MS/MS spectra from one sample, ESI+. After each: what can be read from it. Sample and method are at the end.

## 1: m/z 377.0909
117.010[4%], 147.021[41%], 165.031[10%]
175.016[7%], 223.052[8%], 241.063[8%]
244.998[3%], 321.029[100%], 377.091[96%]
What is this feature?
Likely metal adduct ion. Retention time: 20.7 min.

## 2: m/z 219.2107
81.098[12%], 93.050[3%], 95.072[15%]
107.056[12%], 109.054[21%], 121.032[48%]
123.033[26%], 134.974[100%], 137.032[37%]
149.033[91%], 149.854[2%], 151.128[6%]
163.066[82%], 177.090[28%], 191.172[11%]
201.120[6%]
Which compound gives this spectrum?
Ion formula C16H27+; adduct and structure open. A better scan would help confirm this. Some main peaks are unassigned, so the spectrum may be mixed. Retention time: 20.8 min.

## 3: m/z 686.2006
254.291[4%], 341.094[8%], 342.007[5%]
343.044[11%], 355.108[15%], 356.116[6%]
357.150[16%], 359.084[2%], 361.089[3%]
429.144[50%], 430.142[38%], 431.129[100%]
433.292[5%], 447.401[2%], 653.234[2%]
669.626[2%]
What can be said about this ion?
Likely siloxane background ion. A better scan would help confirm this. Retention time: 20.9 min.

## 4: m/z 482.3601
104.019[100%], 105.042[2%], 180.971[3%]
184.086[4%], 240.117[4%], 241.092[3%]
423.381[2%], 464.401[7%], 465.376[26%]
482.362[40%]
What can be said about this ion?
Ion formula C24H53NO6P+; adduct and structure open. A better scan would help confirm this. Retention time: 21.0 min.

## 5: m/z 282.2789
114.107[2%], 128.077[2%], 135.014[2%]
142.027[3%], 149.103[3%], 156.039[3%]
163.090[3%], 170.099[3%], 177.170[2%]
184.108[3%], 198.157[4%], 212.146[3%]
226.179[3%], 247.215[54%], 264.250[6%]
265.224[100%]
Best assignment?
Tentative composition C18H36NO+. Some main peaks are unassigned, so the spectrum may be mixed. Retention time: 21.0 min.

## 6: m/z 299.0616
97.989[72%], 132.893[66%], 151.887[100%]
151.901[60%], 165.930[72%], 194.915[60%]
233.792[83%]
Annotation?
Likely inorganic or metal-containing ion. Retention time: 21.1 min.

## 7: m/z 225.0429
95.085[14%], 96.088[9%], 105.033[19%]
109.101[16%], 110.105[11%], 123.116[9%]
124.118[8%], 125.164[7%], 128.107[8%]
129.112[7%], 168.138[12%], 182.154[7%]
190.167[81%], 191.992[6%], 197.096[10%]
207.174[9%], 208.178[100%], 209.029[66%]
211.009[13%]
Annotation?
No formula scored well. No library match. Retention time: 21.2 min.

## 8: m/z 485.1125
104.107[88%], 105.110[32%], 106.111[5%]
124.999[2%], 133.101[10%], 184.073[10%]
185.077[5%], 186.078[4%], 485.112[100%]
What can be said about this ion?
Small ions: 133.101 C10H13+, 104.107 C5H14NO+. Commonly read as 104.107 (choline), though other structures fit. No formula scored well. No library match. Retention time: 21.2 min.

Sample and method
Source: Homo sapiens
Acquired on: LTQ Orbitrap Velos
Study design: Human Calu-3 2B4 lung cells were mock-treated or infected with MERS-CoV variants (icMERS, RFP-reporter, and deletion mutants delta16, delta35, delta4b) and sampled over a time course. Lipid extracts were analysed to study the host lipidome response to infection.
Material: Calu-3 2B4 cells
Time: 3 hours
Method: lipidomics, positive mode
Treatment: MERS-CoV expressing RFP infection
Title: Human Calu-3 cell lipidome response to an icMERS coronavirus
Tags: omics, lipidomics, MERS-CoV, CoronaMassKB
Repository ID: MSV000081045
